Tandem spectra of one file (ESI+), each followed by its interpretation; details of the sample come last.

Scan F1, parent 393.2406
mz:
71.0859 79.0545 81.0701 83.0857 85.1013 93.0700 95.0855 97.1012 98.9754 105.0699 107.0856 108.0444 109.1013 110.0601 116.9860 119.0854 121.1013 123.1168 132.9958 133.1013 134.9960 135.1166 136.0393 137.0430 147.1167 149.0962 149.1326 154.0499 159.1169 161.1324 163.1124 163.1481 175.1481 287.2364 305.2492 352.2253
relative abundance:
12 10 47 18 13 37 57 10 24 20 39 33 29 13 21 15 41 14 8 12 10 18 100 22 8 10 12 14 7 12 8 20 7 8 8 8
Likely formula C21H38O4 ([M+K]+, ion C21H38KO4+). Another ion of the same compound would help confirm this. Estimated probability 0.78. Eluted at 10.9 min.
Annotated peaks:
  71.0859 C5H11+
  79.0545 C6H7+
  81.0701 C6H9+
  83.0857 C6H11+
  85.1013 C6H13+
  93.0700 C7H9+
  95.0855 C7H11+
  97.1012 C7H13+
  105.0699 C8H9+
  107.0856 C8H11+
  109.1013 C8H13+
  119.0854 C9H11+
  147.1167 C11H15+
  149.0962 C10H13O+
  149.1326 C11H17+
  159.1169 C12H15+
  161.1324 C12H17+
  163.1124 C11H15O+
  163.1481 C12H19+
  175.1481 C13H19+
  287.2364 C20H31O+

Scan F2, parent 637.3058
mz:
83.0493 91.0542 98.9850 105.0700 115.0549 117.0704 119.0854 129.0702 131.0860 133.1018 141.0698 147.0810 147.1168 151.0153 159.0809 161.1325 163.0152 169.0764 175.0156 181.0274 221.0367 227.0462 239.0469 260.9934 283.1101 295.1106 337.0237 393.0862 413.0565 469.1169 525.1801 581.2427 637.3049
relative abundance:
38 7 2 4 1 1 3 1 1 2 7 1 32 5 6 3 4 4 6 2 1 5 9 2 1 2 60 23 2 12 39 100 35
Best ion formula, uncertain: C33H51O8P2+. Estimated probability 0.66. Eluted at 11.1 min.
Annotated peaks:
  83.0493 C5H7O+
  91.0542 C7H7+
  141.0698 C11H9+
  147.1168 C11H15+
  151.0153 C4H8O4P+
  159.0809 C11H11O+
  175.0156 C6H8O4P+
  227.0462 C10H12O4P+
  239.0469 C11H12O4P+
  337.0237 C11H15O8P2+
  393.0862 C15H23O8P2+
  469.1169 C21H27O8P2+
  525.1801 C25H35O8P2+
  581.2427 C29H43O8P2+ loss of C4H8
  637.3049 precursor
Structure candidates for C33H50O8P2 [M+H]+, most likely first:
  CC(C)(C)c1ccc(OP2(=O)OCC3(CO2)COP(=O)(Oc2ccc(C(C)(C)C)cc2C(C)(C)C)OC3)c(C(C)(C)C)c1 0.31
  none of these 0.69

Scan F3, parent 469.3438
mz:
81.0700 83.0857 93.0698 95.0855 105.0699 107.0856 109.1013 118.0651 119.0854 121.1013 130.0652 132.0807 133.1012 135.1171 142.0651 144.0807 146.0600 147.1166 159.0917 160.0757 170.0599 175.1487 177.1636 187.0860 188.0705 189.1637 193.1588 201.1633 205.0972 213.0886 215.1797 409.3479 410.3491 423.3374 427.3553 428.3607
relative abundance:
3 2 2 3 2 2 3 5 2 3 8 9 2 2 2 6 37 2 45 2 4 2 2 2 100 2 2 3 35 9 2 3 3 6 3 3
Tentatively the lipid FA 18:1 amide of tryptophan (C29H44N2O3, [M+H]+). Estimated probability 0.53. Eluted at 10.9 min.
Annotated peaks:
  118.0651 C8H8N+
  130.0652 C9H8N+
  132.0807 C9H10N+
  144.0807 C10H10N+
  146.0600 C9H8NO+
  159.0917 C10H11N2+
  188.0705 C11H10NO2+
  205.0972 C11H13N2O2+
  423.3374 C28H43N2O+ loss of CH2O2

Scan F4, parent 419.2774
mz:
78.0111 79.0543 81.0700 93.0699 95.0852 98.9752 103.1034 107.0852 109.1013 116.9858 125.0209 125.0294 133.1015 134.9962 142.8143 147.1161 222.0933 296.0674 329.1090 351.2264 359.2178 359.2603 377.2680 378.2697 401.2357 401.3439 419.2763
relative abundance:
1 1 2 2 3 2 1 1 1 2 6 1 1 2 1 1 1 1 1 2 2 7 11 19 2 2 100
Best ion formula, uncertain: C23H40NaO5+. Another ion of the same compound would help confirm this. Eluted at 10.8 min.

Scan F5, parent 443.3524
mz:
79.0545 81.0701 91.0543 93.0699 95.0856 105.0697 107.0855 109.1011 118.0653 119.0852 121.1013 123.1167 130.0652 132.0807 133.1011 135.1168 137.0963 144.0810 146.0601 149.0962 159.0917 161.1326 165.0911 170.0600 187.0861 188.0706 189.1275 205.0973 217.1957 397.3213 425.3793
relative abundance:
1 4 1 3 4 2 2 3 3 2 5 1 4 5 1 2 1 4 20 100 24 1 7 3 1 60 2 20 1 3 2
Ion formula C29H47O3+; adduct and structure open. A better scan would help confirm this. Some main peaks are unassigned, so the spectrum may be mixed. Eluted at 10.6 min.

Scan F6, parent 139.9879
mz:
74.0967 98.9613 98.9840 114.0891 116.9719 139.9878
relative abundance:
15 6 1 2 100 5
Likely inorganic or metal-containing ion. Estimated probability 0.80. Eluted at 11.0 min.

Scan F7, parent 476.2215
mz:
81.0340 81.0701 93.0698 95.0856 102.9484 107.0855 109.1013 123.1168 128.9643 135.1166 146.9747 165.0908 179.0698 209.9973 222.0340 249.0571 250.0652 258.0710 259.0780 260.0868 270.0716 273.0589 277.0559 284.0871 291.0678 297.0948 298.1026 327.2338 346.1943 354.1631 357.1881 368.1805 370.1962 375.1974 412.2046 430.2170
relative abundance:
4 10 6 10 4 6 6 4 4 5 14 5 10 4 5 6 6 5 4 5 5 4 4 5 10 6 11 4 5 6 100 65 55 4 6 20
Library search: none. Ranked ion formulas (unconfirmed): C24H34N3O5S+, score 0.69. If right, neutral C24H33N3O5S, [M+H]+. Under C24H34N3O5S+: main product ions: 430.2170 C23H32N3O3S+, 412.2046 C23H30N3O2S+, 357.1881 C22H29O2S+, 354.1631 C20H24N3OS+, 346.1943 C19H28N3OS+, 297.0948 C18H17O2S+, 291.0678 C15H15O4S+, 259.0780 C15H15O2S+, 209.9973 C7H4N3O3S+, 179.0698 C10H11O3+, 165.0908 C10H13O2+, 146.9747 C4H3O4S+, 128.9643 C4HO3S+, 109.1013 C8H13+, 107.0855 C8H11+, 95.0856 C7H11+, 93.0698 C7H9+, 81.0701 C6H9+, 81.0340 C5H5O+. Mass differences fit CH2O2 to 430.2170. Eluted at 10.8 min.

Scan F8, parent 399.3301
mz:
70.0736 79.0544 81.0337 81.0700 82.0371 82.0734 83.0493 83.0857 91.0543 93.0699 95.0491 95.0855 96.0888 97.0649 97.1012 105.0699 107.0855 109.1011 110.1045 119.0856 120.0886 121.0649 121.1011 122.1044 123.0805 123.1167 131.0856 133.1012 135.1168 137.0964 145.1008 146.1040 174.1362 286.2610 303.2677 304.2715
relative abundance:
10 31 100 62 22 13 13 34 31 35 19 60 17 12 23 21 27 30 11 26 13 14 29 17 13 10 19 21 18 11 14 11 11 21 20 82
Likely formula C23H40O4 ([M+NH4]+, ion C23H44NO4+). What was isolated is the M+1 isotope of that ion. Estimated probability 0.83. Eluted at 10.6 min.

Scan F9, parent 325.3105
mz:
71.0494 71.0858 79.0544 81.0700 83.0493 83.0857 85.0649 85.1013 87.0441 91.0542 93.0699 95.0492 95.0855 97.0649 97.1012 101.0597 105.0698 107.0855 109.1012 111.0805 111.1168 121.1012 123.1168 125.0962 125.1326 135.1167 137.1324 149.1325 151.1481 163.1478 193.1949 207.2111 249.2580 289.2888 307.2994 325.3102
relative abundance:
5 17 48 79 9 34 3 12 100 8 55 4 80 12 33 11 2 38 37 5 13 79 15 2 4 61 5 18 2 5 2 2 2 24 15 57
Tentatively the lipid FA 21:1 (C21H40O2, [M+H]+). Estimated probability 0.68. Eluted at 10.7 min.
Annotated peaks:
  71.0494 C4H7O+
  71.0858 C5H11+
  79.0544 C6H7+
  81.0700 C6H9+
  83.0493 C5H7O+
  83.0857 C6H11+
  85.1013 C6H13+
  87.0441 C4H7O2+
  91.0542 C7H7+
  93.0699 C7H9+
  95.0492 C6H7O+
  95.0855 C7H11+
  97.0649 C6H9O+
  97.1012 C7H13+
  101.0597 C5H9O2+
  107.0855 C8H11+
  109.1012 C8H13+
  111.0805 C7H11O+
  111.1168 C8H15+
  137.1324 C10H17+
  149.1325 C11H17+
  163.1478 C12H19+
  289.2888 C21H37+ loss of 2 H2O
  307.2994 C21H39O+ loss of H2O
  325.3102 precursor

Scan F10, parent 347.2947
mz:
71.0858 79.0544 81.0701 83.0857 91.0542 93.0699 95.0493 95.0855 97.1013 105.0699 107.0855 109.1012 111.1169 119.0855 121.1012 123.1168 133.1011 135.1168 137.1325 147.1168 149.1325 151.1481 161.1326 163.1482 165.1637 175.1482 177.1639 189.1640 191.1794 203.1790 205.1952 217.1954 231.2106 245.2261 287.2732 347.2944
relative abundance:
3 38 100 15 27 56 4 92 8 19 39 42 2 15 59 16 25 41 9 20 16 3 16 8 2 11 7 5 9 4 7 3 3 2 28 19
Tentatively the lipid FA 23:4 (C23H38O2, [M+H]+). Estimated probability 0.69. Eluted at 10.4 min.
Annotated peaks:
  79.0544 C6H7+
  81.0701 C6H9+
  83.0857 C6H11+
  91.0542 C7H7+
  93.0699 C7H9+
  95.0855 C7H11+
  97.1013 C7H13+
  105.0699 C8H9+
  107.0855 C8H11+
  109.1012 C8H13+
  119.0855 C9H11+
  137.1325 C10H17+
  147.1168 C11H15+
  149.1325 C11H17+
  161.1326 C12H17+
  163.1482 C12H19+
  175.1482 C13H19+
  177.1639 C13H21+
  189.1640 C14H21+
  191.1794 C14H23+
  203.1790 C15H23+
  205.1952 C15H25+
  287.2732 C21H35+ loss of C2H4O2
  347.2944 precursor

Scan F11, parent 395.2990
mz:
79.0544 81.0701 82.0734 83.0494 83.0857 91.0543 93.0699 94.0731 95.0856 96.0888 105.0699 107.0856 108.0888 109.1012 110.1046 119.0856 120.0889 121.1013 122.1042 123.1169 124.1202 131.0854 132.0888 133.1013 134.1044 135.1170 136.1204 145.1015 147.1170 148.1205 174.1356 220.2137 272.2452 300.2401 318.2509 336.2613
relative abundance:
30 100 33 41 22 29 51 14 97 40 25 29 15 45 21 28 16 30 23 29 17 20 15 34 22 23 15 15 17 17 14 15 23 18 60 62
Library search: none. Formula: undetermined. Low-mass fragments fit 147.1170 C11H15+, 145.1015 C11H13+, 131.0854 C10H11+, 119.0856 C9H11+, 109.1012 C8H13+, 107.0856 C8H11+, 105.0699 C8H9+, 95.0856 C7H11+, 93.0699 C7H9+, 91.0543 C7H7+, 83.0857 C6H11+, 83.0494 C5H7O+, 81.0701 C6H9+, 79.0544 C6H7+. Commonly read as 91.0543 (benzyl or tropylium), though other structures fit. Eluted at 10.9 min.

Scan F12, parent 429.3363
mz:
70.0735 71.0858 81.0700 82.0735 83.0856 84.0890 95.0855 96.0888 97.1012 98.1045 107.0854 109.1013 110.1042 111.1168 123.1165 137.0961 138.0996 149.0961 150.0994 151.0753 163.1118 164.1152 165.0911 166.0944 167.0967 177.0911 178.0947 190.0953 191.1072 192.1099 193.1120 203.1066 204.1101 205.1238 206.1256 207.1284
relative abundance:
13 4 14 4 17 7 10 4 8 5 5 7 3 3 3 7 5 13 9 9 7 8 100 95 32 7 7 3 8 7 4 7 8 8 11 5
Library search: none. Formula: undetermined. Low-mass fragments fit 165.0911 C10H13O2+, 163.1118 C11H15O+, 149.0961 C10H13O+, 137.0961 C9H13O+, 109.1013 C8H13+, 97.1012 C7H13+, 95.0855 C7H11+, 83.0856 C6H11+, 81.0700 C6H9+. Eluted at 11.0 min.

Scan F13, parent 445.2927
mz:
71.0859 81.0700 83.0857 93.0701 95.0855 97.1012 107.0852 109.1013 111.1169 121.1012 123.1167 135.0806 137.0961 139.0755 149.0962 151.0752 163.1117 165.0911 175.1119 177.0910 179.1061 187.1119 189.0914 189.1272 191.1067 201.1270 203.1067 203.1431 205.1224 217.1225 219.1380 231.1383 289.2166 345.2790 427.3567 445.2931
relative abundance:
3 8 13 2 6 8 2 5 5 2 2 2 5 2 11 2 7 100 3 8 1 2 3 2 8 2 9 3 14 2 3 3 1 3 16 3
Best ion formula, uncertain: C25H42NaO5+. Another ion of the same compound would help confirm this. Estimated probability 0.75. Eluted at 11.0 min.
Annotated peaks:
  81.0700 C6H9+
  83.0857 C6H11+
  95.0855 C7H11+
  97.1012 C7H13+
  109.1013 C8H13+
  111.1169 C8H15+
  137.0961 C9H13O+
  149.0962 C10H13O+
  163.1117 C11H15O+
  165.0911 C10H13O2+
  177.0910 C11H13O2+
  191.1067 C12H15O2+
  203.1067 C13H15O2+
  205.1224 C13H17O2+
  445.2931 precursor

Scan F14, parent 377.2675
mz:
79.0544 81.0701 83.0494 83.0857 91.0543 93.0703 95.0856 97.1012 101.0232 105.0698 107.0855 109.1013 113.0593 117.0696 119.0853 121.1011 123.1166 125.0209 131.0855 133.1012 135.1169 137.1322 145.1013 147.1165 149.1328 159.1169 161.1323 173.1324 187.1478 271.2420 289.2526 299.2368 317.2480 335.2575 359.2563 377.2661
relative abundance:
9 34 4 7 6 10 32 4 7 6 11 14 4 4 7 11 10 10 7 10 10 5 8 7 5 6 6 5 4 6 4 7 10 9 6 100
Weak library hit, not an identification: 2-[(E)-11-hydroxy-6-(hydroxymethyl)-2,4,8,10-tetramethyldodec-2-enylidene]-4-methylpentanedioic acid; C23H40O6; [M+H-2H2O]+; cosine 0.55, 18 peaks. Ranked ion formulas (unconfirmed): C23H37O4+, score 0.83. Under C23H37O4+: fragment formulas: 335.2575 C21H35O3+, 317.2480 C21H33O2+, 299.2368 C21H31O+, 289.2526 C20H33O+, 271.2420 C20H31+, 187.1478 C14H19+, 173.1324 C13H17+, 161.1323 C12H17+, 159.1169 C12H15+, 149.1328 C11H17+, 147.1165 C11H15+, 145.1013 C11H13+, 137.1322 C10H17+, 131.0855 C10H11+, 119.0853 C9H11+, 117.0696 C9H9+, 113.0593 C6H9O2+, 109.1013 C8H13+, 107.0855 C8H11+, 105.0698 C8H9+, 101.0232 C4H5O3+, 97.1012 C7H13+, 95.0856 C7H11+, 93.0703 C7H9+, 91.0543 C7H7+, 83.0857 C6H11+, 83.0494 C5H7O+, 81.0701 C6H9+, 79.0544 C6H7+. Mass differences fit H2O to 359.2563, C2H2O to 335.2575. Eluted at 11.0 min.

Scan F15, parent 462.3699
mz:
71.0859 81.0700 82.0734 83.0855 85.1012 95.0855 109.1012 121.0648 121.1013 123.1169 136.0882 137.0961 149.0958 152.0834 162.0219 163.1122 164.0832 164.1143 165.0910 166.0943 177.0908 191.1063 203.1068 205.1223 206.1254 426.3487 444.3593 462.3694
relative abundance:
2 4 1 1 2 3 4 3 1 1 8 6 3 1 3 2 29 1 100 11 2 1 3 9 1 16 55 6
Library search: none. Ranked ion formulas (unconfirmed): C25H53NO4P+, score 0.72; C27H48N3O3+, score 0.25. If right, neutral C25H52NO4P, [M+H]+. Under C25H53NO4P+: assigned ions: 444.3593 C25H51NO3P+, 137.0961 C9H13O+, 109.1012 C8H13+, 81.0700 C6H9+. Mass differences fit H2O to 444.3593, 2 H2O to 426.3487. Eluted at 10.5 min.

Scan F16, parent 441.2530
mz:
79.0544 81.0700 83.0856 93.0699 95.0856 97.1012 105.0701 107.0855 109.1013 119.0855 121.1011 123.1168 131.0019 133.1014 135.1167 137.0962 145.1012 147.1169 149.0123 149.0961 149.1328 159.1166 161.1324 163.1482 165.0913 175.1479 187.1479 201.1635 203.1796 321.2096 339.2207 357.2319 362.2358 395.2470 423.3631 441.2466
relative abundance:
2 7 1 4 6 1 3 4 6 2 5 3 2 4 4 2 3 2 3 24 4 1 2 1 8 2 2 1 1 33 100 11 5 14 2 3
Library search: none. Ranked ion formulas (unconfirmed): C21H37N4O4S+, score 0.71; C20H43O6P2+, score 0.29. If right, neutral C21H36N4O4S, [M+H]+. Under C21H37N4O4S+: fragments: 395.2470 C20H35N4O2S+, 357.2319 C17H33N4O2S+, 339.2207 C17H31N4OS+, 165.0913 C10H13O2+, 149.0961 C10H13O+, 109.1013 C8H13+, 107.0855 C8H11+, 95.0856 C7H11+, 93.0699 C7H9+, 81.0700 C6H9+. Mass differences fit CH2O2 to 395.2470. Eluted at 10.3 min.

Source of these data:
Listed for the study as a whole: Homo sapiens, Solanum lycopersicum
Mass spectrometer: Q Exactive
Preparation in this study: Extraction in 70/30 MeOH/water, Oasis HLB SPE, resuspended with amitriptyline internal standard. UHPLC Kinetex C18 or C18 polar column, water/acetonitrile with formic acid, Q Exactive positive mode, data-dependent MS2.
Method: C18 chromatography, positive mode, Q Exactive
Extract: 70/30 methanol/water, SPE
Group: mixture percent fecal 1_fecal 2_tomato_serum: 100_0_0_0
Material: human fecal extract
Project: Gradient benchmark dataset for ordination methods (q-Orbitrap data only)
Accession: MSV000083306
